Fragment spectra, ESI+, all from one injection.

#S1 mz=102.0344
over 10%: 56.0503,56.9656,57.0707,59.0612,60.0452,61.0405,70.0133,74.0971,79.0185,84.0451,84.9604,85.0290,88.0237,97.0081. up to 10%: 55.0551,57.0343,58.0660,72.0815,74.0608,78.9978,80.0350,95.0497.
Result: No annotation. Observed at 0.5 min.

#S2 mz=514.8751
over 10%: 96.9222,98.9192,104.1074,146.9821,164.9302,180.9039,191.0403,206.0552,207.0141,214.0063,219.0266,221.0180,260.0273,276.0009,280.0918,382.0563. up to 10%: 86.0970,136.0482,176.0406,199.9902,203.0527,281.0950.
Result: By mass alone: 104.1074 C5H14NO+, 86.0970 C5H12N+. Commonly read as 104.1074 (choline), though other structures fit. Observed at 0.2 min.

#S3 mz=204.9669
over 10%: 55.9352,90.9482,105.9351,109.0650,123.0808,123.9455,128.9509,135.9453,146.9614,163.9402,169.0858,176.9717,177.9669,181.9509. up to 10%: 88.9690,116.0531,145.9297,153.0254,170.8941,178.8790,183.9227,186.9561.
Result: Reads as inorganic or metal-containing ion. Estimated probability 0.80. Observed at 0.1 min.

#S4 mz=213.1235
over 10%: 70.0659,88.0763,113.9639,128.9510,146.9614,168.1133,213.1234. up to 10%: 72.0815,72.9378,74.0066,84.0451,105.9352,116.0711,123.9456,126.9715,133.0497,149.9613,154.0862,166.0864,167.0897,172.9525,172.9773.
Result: Tentatively Pro-Pro, O=C(O)C1CCCN1C(=O)C1CCCN1 or a related isomer (C10H16N2O3, [M+H]+). Estimated probability 0.51. Observed at 0.4 min.
Peak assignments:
  213.1234: C10H17N2O3+ precursor
  116.0711: C5H10NO2+ (C5H7NO lost)
  88.0763: C4H10NO+ (C6H7NO2 lost)
  84.0451: C4H6NO+ (C6H11NO2 lost)
  72.0815: C4H10N+ (C6H7NO3 lost)
  70.0659: C4H8N+ (C6H9NO3 lost)
Chance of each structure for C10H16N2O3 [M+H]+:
  Pro-Pro, O=C(O)C1CCCN1C(=O)C1CCCN1, p=0.51
  not listed, p=0.49

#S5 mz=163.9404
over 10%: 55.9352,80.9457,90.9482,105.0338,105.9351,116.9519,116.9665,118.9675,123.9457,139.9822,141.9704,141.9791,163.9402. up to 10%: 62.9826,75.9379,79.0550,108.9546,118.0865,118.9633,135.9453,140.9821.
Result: Reads as inorganic or metal-containing ion. Estimated probability 0.80. Observed at 0.1 min.

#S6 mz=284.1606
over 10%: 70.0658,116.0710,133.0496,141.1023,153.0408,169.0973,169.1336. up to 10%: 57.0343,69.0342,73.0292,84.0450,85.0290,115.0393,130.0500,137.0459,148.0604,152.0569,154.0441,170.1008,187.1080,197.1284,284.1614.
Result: Ion C13H22N3O4+, likely [M+H]+ of C13H21N3O4; structure open. Estimated probability 0.96. Observed at 0.4 min.
Peak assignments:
  284.1614: C13H22N3O4+ precursor
  197.1284: C10H17N2O2+ (C3H5NO2 lost)
  187.1080: C8H15N2O3+ (C5H7NO lost)
  169.1336: C9H17N2O+ (C4H5NO3 lost)
  169.0973: C8H13N2O2+ (C5H9NO2 lost)
  148.0604: C5H10NO4+ (C8H12N2 lost)
  141.1023: C7H13N2O+ (C6H9NO3 lost)
  133.0496: C5H9O4+ (C8H13N3 lost)
  116.0710: C5H10NO2+ (C8H12N2O2 lost)
  115.0393: C5H7O3+ (C8H15N3O lost)
  85.0290: C4H5O2+ (C9H17N3O2 lost)
  73.0292: C3H5O2+
  70.0658: C4H8N+
  57.0343: C3H5O+
Chance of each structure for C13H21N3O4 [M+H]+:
  Pro-Ala-Pro, CC(NC(=O)C1CCCN1)C(=O)N1CCCC1C(=O)O, p=0.16
  Ala-Pro-Pro, CC(N)C(=O)N1CCCC1C(=O)N1CCCC1C(=O)O, p=0.09
  not listed, p=0.75

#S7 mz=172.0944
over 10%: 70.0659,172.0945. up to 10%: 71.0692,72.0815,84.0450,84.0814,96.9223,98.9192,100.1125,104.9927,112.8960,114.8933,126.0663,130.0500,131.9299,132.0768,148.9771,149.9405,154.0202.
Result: Ion formula probably C6H15NNaO3+. This ion alone may not settle the call. Estimated probability 0.85. Observed at 0.2 min.
Peak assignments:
  172.0945: C6H15NNaO3+ precursor
  84.0814: C5H10N+ (CH5NaO3 lost)
  70.0659: C4H8N+ (C2H7NaO3 lost)

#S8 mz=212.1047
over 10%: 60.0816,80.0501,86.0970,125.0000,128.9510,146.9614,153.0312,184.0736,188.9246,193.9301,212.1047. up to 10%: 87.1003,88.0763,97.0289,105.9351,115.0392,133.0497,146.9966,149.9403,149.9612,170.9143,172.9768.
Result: Ion formula probably C7H19NO4P+. Estimated probability 0.69. Observed at 0.3 min.
Peak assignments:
  212.1047: C7H19NO4P+ precursor
  184.0736: C5H15NO4P+ (C2H4 lost)
  153.0312: C4H10O4P+ (C3H9N lost)
  125.0000: C2H6O4P+ (C5H13N lost)
  88.0763: C4H10NO+ (C3H9O3P lost)
  86.0970: C5H12N+ (C2H7O4P lost)
  80.0501: C5H6N+ (C2H13O4P lost)
  60.0816: C3H10N+ (C4H9O4P lost)

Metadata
Sample origin: Homo sapiens
MS platform: Q Exactive
Study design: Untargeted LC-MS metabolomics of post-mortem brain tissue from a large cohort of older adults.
Material: brain tissue
Dataset: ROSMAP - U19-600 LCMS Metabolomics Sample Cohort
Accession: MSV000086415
